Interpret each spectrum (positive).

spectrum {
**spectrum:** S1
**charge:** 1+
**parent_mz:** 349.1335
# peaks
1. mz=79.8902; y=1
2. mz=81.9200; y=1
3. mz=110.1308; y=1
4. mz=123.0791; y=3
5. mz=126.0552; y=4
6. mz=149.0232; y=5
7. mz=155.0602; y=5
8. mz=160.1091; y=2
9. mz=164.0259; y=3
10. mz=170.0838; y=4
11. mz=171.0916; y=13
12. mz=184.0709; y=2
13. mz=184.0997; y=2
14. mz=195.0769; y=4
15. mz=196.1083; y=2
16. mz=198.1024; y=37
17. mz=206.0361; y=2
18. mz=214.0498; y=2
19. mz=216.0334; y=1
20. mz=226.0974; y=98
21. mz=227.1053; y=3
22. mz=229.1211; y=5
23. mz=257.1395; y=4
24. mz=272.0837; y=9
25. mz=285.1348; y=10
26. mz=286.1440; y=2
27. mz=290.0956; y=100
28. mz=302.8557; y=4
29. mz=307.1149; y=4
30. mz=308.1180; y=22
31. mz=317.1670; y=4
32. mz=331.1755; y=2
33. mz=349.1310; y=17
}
Small ions: 171.0916 C11H11N2+. Ranked ion formulas (unconfirmed): C16H21N4O3S+, score 0.14. tR 3.4 min.

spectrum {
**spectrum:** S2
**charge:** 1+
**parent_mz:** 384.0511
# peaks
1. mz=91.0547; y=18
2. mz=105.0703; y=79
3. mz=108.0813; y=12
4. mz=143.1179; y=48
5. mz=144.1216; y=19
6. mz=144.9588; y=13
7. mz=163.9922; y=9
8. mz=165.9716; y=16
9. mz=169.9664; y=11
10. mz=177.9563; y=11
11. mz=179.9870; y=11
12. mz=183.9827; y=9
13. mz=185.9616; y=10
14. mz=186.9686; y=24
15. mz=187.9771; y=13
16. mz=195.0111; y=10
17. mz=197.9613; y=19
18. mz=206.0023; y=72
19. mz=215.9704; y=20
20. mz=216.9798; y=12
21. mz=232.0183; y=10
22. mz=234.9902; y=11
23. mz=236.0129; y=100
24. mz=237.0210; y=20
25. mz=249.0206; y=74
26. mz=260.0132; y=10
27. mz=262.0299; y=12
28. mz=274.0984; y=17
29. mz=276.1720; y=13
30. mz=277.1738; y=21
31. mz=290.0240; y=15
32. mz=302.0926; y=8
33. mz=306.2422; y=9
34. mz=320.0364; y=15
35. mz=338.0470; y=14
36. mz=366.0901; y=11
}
Precursor loses CH2O2 to 338.0470, CH2O2 + H2O to 320.0364. Small ions: 143.1179 C7H15N2O+, 108.0813 C7H10N+, 105.0703 C8H9+, 91.0547 C7H7+. Often a marker: 91.0547 (benzyl or tropylium); isomers are possible. tR 3.4 min.

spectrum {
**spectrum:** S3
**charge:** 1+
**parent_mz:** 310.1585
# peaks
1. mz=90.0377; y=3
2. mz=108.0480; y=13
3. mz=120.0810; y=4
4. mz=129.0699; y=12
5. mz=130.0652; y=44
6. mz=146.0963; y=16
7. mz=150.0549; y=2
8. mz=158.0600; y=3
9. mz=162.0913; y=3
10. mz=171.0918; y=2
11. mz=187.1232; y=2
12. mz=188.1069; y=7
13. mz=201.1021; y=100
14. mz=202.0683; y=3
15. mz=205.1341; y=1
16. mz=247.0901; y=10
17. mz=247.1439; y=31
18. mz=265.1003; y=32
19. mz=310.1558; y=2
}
Precursor loses C2H7N to 265.1003. Ranked ion formulas (unconfirmed): C15H24N3O2S+, score 0.85. Top candidate: [M+H]+ of C15H23N3O2S. If C15H24N3O2S+: fragments: 265.1003 C13H17N2O2S+, 247.1439 C14H19N2O2+, 247.0901 C13H15N2OS+, 201.1021 C12H13N2O+, 188.1069 C12H14NO+, 146.0963 C10H12N+, 130.0652 C9H8N+, 129.0699 C10H9+, 120.0810 C8H10N+, 108.0480 C3H10NOS+. tR 3.4 min.

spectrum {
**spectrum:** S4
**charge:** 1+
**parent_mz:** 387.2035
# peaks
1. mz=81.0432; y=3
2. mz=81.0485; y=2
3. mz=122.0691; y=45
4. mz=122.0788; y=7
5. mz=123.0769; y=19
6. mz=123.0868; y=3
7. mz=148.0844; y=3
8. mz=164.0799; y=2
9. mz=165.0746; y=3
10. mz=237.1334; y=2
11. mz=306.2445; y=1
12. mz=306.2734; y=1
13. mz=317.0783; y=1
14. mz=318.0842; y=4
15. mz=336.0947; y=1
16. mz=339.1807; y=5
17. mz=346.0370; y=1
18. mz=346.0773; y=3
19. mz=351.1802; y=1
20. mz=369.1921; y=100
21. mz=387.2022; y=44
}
Precursor loses H2O to 369.1921. Ranked ion formulas (unconfirmed): C20H27N4O4+, score 0.25. tR 3.4 min.

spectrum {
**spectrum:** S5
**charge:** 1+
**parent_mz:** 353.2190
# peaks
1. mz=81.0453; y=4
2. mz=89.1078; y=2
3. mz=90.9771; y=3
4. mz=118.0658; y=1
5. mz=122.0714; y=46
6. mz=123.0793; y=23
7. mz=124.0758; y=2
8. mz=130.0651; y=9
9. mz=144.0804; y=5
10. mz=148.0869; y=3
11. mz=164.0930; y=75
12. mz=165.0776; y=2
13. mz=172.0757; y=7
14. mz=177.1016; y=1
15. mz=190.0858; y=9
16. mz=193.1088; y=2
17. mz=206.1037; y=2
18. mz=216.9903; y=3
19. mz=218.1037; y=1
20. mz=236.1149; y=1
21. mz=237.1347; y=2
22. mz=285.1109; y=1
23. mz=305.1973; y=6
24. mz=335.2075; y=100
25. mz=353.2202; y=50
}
Precursor loses H2O to 335.2075. Small ions: 164.0930 C7H10N5+, 130.0651 C9H8N+, 122.0714 C6H8N3+. tR 3.3 min.

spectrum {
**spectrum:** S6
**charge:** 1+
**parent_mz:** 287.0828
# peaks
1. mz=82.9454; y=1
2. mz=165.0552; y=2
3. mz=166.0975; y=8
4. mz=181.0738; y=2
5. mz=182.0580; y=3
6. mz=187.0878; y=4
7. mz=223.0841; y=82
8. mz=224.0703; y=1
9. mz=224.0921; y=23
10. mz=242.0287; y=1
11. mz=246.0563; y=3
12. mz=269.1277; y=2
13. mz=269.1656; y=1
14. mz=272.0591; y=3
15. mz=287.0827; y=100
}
[M+Na]+ of C13H16N2O2S; best candidate, uncertain: 2-(1H-indol-3-yl)-N-(2-methylsulfinylethyl)acetamide, CS(=O)CCNC(=O)Cc1c[nH]c2ccccc12. Class: Indoles and derivatives. Another ion of the same compound would help confirm this. tR 3.4 min.
Assigned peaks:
287.0827 C13H16N2NaO2S+ (precursor)
224.0921 C12H13N2NaO+•
223.0841 C12H12N2NaO+ (CH4OS lost)

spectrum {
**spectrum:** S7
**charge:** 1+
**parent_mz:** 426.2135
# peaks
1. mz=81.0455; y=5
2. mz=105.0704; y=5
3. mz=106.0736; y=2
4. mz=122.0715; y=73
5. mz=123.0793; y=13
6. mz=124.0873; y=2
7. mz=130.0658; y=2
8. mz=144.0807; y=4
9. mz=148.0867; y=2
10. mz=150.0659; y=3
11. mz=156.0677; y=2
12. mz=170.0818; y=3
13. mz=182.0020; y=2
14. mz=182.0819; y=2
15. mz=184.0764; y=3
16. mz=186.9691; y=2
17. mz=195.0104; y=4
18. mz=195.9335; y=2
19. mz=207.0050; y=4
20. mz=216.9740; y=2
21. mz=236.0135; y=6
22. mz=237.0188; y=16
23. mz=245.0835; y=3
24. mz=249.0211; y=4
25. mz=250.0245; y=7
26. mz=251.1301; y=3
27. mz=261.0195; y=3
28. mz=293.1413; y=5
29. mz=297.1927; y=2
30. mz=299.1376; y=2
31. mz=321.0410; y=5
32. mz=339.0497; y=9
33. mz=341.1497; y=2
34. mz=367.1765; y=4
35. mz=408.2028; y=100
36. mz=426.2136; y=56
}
Tentative composition C22H28N5O4+. tR 3.4 min.
Assigned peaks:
426.2136 C22H28N5O4+ (precursor)
408.2028 C22H26N5O3+ (H2O lost)
123.0793 C6H9N3+•
122.0715 C6H8N3+
105.0704 C8H9+
81.0455 C4H5N2+

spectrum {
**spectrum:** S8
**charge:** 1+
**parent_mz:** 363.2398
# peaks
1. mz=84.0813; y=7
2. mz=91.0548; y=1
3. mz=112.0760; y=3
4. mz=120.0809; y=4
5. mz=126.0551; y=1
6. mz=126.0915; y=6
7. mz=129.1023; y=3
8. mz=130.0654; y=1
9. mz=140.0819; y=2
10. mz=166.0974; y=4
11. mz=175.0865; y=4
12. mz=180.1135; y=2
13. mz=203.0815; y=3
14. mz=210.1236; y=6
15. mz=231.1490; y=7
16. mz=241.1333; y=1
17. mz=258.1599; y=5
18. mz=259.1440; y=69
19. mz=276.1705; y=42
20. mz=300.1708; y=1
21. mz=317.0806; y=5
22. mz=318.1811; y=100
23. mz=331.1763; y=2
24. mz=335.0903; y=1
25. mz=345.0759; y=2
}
Precursor loses C2H7N to 318.1811. Small ions: 126.0915 C7H12NO+, 84.0813 C5H10N+. Ranked ion formulas (unconfirmed): C19H31N4O3+, score 0.08. tR 3.3 min.

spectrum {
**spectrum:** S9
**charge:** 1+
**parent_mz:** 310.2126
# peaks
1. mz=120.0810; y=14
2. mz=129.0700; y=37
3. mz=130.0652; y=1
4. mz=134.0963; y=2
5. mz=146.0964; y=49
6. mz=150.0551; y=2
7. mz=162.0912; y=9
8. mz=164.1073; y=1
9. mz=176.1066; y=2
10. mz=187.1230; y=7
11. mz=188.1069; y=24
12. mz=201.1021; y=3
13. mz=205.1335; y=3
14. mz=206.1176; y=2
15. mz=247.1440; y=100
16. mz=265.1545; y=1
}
Tentative composition C16H28N3O3+. tR 3.4 min.
Assigned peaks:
247.1440 C14H19N2O2+ (C2H9NO lost)
162.0912 C10H12NO+
146.0964 C10H12N+
129.0700 C10H9+
120.0810 C8H10N+

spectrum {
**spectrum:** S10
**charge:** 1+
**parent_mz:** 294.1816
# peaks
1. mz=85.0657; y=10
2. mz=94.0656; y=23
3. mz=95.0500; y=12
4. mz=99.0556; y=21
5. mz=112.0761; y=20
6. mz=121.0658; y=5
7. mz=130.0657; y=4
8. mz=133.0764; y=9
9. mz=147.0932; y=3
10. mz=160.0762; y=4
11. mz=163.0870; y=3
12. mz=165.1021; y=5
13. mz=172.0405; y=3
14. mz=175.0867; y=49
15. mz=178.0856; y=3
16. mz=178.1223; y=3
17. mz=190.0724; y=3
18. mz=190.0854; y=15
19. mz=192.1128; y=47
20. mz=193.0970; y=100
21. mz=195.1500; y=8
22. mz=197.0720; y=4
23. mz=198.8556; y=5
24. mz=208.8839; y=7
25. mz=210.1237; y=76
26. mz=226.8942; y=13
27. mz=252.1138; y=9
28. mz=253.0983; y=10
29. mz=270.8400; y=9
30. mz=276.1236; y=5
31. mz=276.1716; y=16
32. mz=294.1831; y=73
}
Ion C15H24N3O3+, likely [M+H]+ of C15H23N3O3; structure open. tR 3.4 min.
Assigned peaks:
294.1831 C15H24N3O3+ (precursor)
276.1716 C15H22N3O2+ (H2O lost)
210.1237 C10H16N3O2+ (C5H8O lost)
195.1500 C11H19N2O+ (C4H5NO2 lost)
193.0970 C10H13N2O2+
192.1128 C10H14N3O+
175.0867 C10H11N2O+
165.1021 C9H13N2O+
133.0764 C8H9N2+
121.0658 C8H9O+
112.0761 C6H10NO+
99.0556 C4H7N2O+
95.0500 C6H7O+
94.0656 C6H8N+
85.0657 C5H9O+

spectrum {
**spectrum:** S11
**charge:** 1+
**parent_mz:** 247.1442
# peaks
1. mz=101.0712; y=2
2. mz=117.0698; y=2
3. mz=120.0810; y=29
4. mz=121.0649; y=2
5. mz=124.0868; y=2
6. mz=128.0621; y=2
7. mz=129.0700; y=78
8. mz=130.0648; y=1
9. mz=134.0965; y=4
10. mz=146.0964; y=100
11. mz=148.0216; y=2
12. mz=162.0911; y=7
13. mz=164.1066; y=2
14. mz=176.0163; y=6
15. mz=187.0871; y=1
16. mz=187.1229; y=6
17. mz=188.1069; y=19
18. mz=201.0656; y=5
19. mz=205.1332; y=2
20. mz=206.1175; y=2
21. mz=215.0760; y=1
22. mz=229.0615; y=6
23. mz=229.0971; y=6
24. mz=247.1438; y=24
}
Tentative composition C14H19N2O2+. tR 3.3 min.
Assigned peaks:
247.1438 C14H19N2O2+ (precursor)
188.1069 C12H14NO+ (C2H5NO lost)
187.1229 C12H15N2+ (C2H4O2 lost)
162.0911 C10H12NO+ (C4H7NO lost)
146.0964 C10H12N+
134.0965 C9H12N+
129.0700 C10H9+
120.0810 C8H10N+

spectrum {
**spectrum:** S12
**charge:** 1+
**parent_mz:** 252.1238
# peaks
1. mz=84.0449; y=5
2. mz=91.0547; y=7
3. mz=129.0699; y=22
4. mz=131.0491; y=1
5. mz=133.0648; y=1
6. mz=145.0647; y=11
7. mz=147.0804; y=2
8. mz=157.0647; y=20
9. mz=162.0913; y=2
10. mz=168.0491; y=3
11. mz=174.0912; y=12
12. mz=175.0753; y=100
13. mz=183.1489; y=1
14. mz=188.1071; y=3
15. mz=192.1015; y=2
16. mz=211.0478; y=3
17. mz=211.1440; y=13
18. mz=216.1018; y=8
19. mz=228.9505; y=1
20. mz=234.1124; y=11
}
Tentative composition C13H18NO4+. tR 3.2 min.
Assigned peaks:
234.1124 C13H16NO3+ (H2O lost)
216.1018 C13H14NO2+ (2 H2O lost)
175.0753 C11H11O2+ (C2H7NO2 lost)
174.0912 C11H12NO+ (C2H6O3 lost)
157.0647 C11H9O+ (C2H9NO3 lost)
145.0647 C10H9O+
129.0699 C10H9+
91.0547 C7H7+
84.0449 C4H6NO+

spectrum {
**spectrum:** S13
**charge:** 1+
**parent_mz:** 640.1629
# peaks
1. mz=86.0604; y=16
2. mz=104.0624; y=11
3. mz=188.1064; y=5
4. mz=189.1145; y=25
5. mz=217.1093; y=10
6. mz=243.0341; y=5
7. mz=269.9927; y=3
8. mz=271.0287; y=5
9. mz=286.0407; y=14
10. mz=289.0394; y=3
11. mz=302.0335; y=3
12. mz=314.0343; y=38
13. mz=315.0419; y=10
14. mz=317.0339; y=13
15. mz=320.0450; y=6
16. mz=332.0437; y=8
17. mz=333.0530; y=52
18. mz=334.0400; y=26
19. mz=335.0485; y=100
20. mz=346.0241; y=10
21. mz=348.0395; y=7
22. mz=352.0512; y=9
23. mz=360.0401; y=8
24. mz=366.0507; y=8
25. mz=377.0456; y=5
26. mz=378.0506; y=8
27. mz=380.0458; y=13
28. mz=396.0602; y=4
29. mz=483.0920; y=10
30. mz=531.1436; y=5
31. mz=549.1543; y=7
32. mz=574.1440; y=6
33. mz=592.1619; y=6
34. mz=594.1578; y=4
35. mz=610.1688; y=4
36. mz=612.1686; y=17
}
Precursor loses CO to 612.1686. Small ions: 86.0604 C4H8NO+. Ranked ion formulas (unconfirmed): C26H30N3O16+, score 0.11; C24H35NO17P+, score 0.08. tR 3.3 min.

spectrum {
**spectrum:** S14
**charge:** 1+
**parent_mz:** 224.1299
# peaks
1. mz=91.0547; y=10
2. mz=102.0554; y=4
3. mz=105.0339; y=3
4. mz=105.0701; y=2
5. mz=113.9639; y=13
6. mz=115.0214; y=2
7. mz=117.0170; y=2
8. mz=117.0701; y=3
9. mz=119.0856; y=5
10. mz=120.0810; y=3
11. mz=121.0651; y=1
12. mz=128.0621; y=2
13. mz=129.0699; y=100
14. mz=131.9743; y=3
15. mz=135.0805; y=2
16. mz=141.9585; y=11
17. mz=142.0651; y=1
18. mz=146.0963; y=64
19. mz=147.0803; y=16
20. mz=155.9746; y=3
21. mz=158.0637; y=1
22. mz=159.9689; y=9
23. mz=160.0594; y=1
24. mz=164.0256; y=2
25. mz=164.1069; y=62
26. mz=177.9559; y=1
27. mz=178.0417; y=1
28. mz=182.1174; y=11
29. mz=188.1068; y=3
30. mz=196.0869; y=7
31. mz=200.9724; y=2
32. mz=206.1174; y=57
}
Small ions: 164.1069 C10H14NO+, 146.0963 C10H12N+, 119.0856 C9H11+, 91.0547 C7H7+. tR 3.3 min.

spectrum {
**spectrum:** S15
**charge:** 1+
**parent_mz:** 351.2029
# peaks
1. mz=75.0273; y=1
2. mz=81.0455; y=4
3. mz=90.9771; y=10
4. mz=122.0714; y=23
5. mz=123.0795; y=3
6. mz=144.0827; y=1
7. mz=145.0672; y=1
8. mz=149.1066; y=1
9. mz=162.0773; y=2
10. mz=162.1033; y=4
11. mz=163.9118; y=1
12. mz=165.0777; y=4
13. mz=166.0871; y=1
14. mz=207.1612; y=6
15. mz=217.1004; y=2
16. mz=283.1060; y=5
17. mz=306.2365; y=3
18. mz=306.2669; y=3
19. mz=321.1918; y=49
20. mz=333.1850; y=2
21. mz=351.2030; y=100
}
Tentative composition C17H27N4O4+. Another ion of the same compound would help confirm this. tR 3.4 min.
Assigned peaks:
351.2030 C17H27N4O4+ (precursor)
321.1918 C16H25N4O3+ (CH2O lost)
207.1612 C11H19N4+
165.0777 C7H9N4O+
162.1033 C9H12N3+
122.0714 C6H8N3+
81.0455 C4H5N2+

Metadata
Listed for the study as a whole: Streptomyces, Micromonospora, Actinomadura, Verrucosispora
Instrument: Q Exactive
Medium: medium A1
Extract: ethyl acetate
Material: bacterial culture crude extract
Time: 7 days
Strain: PTE-061
Method: Q Exactive, C18, positive mode
Title: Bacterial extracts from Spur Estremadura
